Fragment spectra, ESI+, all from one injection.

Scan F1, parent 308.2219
99.0809/16 C6H11O+
147.1186/17
175.1105/19 C12H15O+
193.1208/28 C12H17O2+
245.1897/24 C17H25O+ loss of CH5NO2
273.1829/25 C18H25O2+ loss of H2O + NH3
289.1798/17
291.1967/100 C18H27O3+ loss of NH3
292.1967/20
308.2220/29 C18H30NO3+ (precursor)
Which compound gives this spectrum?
Best ion formula, uncertain: C18H30NO3+. Confidence 0.80. Elutes at 4.9 min.

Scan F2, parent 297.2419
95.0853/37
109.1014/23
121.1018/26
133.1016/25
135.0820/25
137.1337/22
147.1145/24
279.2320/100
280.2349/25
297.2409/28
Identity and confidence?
Best ion formula, uncertain: C18H33O3+. Elutes at 4.9 min.

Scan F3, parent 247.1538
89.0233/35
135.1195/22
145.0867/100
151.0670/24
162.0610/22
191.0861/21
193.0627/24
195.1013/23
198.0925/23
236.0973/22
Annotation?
Best ion formula, uncertain: C12H23O5+. This scan alone may not settle the call. Much of the strong signal is not assigned to this ion. Elutes at 5.0 min.

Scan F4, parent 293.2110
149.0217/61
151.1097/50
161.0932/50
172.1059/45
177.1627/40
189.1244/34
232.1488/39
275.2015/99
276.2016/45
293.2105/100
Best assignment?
Best ion formula, uncertain: C18H29O3+. Much of the strong signal is not assigned to this ion. Elutes at 5.0 min.

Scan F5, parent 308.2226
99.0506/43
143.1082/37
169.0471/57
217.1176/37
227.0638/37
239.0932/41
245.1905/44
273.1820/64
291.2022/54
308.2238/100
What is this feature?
Best ion formula, uncertain: C18H30NO3+. Much of the strong signal is not assigned to this ion. Elutes at 5.1 min.

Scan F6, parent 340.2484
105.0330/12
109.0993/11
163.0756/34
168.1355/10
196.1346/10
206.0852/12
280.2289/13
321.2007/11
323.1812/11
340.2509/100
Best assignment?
Best ion formula, uncertain: C19H34NO4+. Elutes at 5.1 min.

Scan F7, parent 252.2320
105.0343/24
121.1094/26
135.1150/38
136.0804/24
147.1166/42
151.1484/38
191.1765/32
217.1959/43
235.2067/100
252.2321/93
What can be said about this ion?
Best ion formula, uncertain: C16H30NO+. Much of the strong signal is not assigned to this ion. Elutes at 5.1 min.

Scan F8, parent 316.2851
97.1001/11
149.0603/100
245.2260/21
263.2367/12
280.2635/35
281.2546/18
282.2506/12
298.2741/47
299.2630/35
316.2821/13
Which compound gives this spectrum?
The ion is C18H38NO3+. Elutes at 5.1 min.

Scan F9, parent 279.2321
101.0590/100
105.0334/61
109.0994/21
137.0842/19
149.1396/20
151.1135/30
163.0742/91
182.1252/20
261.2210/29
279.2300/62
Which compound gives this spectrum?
Best ion formula, uncertain: C18H31O2+. Much of the strong signal is not assigned to this ion. Elutes at 5.1 min.

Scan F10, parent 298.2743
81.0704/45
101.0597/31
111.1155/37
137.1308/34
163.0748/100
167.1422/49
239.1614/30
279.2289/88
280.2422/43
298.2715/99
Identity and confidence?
Best ion formula, uncertain: C18H36NO2+. Much of the strong signal is not assigned to this ion. Elutes at 5.2 min.

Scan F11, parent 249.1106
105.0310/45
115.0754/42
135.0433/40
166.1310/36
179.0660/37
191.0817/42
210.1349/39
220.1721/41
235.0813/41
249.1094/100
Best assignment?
Best ion formula, uncertain: C12H18NaO4+. This scan alone may not settle the call. Much of the strong signal is not assigned to this ion. Elutes at 5.3 min.

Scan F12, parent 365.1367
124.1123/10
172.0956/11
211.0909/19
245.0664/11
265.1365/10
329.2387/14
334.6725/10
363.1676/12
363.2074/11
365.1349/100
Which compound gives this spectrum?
The ion is C20H22NaO5+. This ion alone may not settle the call. Elutes at 5.3 min.

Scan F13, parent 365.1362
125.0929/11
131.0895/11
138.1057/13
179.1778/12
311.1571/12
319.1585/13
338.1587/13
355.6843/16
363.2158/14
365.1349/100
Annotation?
Best ion formula, uncertain: C20H22NaO5+. This ion alone may not settle the call. Elutes at 5.3 min.

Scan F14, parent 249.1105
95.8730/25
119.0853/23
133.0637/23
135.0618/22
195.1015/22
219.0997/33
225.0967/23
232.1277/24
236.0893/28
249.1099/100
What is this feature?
Best ion formula, uncertain: C12H18NaO4+. This scan alone may not settle the call. Much of the strong signal is not assigned to this ion. Elutes at 5.3 min.

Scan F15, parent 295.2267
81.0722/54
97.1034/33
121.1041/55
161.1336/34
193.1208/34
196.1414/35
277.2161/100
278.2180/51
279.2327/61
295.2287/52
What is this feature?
The ion is C18H31O3+. Much of the strong signal is not assigned to this ion. Elutes at 5.4 min.

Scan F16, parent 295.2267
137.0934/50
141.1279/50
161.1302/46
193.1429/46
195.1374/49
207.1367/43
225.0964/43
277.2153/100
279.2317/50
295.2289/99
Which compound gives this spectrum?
Best ion formula, uncertain: C18H31O3+. Elutes at 5.4 min.

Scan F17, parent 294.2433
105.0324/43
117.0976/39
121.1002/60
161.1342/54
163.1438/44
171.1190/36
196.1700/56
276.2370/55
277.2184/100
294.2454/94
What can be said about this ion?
The ion is C18H32NO2+. Much of the strong signal is not assigned to this ion. Elutes at 5.7 min.

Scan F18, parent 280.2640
95.0866/16 C7H11+
109.1006/16 C8H13+
133.1029/10
137.1319/10 C10H17+
179.1806/11 C13H23+
245.2264/32 C18H29+ loss of H2O + NH3
246.2296/10
263.2384/44 C18H31O+ loss of NH3
264.2400/10
280.2641/100 C18H34NO+ (precursor)
Best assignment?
A weak lead: FA 18:2 amide, C18H33NO, [M+H]+. Confidence 0.69. Elutes at 5.8 min.

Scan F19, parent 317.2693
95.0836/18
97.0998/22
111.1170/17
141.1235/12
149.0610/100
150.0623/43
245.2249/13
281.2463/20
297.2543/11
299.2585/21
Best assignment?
The ion is C18H37O4+. Elutes at 5.8 min.

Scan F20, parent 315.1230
105.0325/16 C7H5O+
141.1362/3
149.0598/100 C9H9O2+
150.0628/16
239.1192/4
261.2251/4
278.2174/3
279.2299/5
294.1561/4
298.2749/3
What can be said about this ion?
Tentatively Diethylene glycol dibenzoate, O=C(OCCOCCOC(=O)c1ccccc1)c1ccccc1 or a related isomer (C18H18O5, [M+H]+). This scan alone may not settle the call. Confidence 0.59. Elutes at 6.0 min.
Structure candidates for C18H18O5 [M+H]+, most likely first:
- 31% Diethylene glycol dibenzoate, O=C(OCCOCCOC(=O)c1ccccc1)c1ccccc1
- 69% not listed

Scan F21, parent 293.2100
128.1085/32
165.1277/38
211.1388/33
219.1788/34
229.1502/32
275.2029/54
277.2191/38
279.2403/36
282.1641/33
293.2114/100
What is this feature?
Best ion formula, uncertain: C18H29O3+. This scan alone may not settle the call. Much of the strong signal is not assigned to this ion. Elutes at 6.0 min.

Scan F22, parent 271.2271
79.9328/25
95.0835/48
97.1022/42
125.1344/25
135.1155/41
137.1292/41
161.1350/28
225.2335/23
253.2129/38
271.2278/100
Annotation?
Best ion formula, uncertain: C16H31O3+. Much of the strong signal is not assigned to this ion. Elutes at 6.0 min.

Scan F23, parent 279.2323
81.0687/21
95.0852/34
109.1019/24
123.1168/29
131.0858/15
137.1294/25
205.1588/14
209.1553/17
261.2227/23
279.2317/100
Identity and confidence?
The ion is C18H31O2+. Elutes at 6.0 min.

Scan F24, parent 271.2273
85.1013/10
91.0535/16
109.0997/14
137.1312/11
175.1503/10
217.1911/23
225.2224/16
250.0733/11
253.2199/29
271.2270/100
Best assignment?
Best ion formula, uncertain: C16H31O3+. Elutes at 6.0 min.

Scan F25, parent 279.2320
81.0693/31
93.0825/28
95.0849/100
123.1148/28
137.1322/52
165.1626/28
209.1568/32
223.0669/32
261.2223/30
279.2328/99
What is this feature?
The ion is C18H31O2+. Much of the strong signal is not assigned to this ion. Elutes at 6.1 min.

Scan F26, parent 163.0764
105.0340/60 C7H5O+ loss of C3H6O
106.0378/5
113.0286/2
121.8940/2
163.0760/100 C10H11O2+ (precursor)
What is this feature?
The ion is C10H11O2+. This scan alone may not settle the call. Confidence 0.98. Elutes at 6.1 min.
Structure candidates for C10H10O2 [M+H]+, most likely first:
- 43% Allyl benzoate, C=CCOC(=O)c1ccccc1
- 16% Benzoylacetone, CC(=O)CC(=O)c1ccccc1
- 41% not listed

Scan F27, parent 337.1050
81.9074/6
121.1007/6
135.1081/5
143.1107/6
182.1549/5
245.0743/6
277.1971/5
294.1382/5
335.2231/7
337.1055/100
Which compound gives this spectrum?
The ion is C18H18NaO5+. This ion alone may not settle the call. Elutes at 6.1 min.

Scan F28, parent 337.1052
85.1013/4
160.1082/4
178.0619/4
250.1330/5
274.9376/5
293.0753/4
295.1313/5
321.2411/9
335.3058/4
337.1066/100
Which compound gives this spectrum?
Best ion formula, uncertain: C18H18NaO5+. This ion alone may not settle the call. Elutes at 6.1 min.

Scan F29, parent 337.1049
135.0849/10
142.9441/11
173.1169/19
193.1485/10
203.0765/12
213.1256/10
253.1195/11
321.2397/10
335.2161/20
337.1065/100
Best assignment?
Best ion formula, uncertain: C18H18NaO5+. This ion alone may not settle the call. Elutes at 6.1 min.

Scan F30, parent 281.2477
95.0855/42 C7H11+
97.1025/58 C7H13+
111.1168/39 C8H15+
125.1307/43
139.1499/34
179.1408/46
193.1601/32 C13H21O+ loss of C5H12O
245.2290/62
263.2367/100 C18H31O+ loss of H2O
264.2413/54
Annotation?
Ion C18H33O2+, likely [M+H]+ of C18H32O2; structure open. Confidence 0.80. Elutes at 6.3 min.

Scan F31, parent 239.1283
105.0342/45 C7H5O+
117.0927/12 C6H13O2+
159.9470/12
160.9847/11
163.0756/100 C10H11O2+ loss of C3H8O2
164.0747/11
177.1105/12
181.0589/12
195.0819/12
216.0718/12
Identity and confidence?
Ion C13H19O4+, likely [M+H]+ of C13H18O4; structure open. Confidence 0.84. Elutes at 6.5 min.
Structure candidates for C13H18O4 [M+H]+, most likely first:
- 38% 1-(2-hydroxypropoxy)propan-2-yl benzoate, CC(O)COCC(C)OC(=O)c1ccccc1
- 9% 1-(1-hydroxypropan-2-yloxy)propan-2-yl benzoate, CC(CO)OCC(C)OC(=O)c1ccccc1
- 53% not listed

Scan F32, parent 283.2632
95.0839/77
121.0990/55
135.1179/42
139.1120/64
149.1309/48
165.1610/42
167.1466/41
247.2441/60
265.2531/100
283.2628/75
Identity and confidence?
The ion is C18H35O2+. Much of the strong signal is not assigned to this ion. Elutes at 6.6 min.

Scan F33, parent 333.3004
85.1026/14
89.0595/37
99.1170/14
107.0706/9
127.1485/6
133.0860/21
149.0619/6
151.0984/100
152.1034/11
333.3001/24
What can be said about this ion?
Best ion formula, uncertain: C19H41O4+. This scan alone may not settle the call. Elutes at 7.0 min.

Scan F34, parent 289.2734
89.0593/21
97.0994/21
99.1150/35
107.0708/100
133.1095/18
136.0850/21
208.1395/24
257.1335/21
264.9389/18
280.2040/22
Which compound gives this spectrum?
Best ion formula, uncertain: C17H37O3+. This scan alone may not settle the call. Much of the strong signal is not assigned to this ion. Elutes at 7.2 min.

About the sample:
Sample origin: Homo sapiens
Mass spectrometer: maXis (Bruker Daltonics maXis series)
Preparation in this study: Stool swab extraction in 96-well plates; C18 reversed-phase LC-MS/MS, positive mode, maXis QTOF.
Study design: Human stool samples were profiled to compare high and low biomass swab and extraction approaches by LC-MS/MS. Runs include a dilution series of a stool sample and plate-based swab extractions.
Run details: material: human stool
Title: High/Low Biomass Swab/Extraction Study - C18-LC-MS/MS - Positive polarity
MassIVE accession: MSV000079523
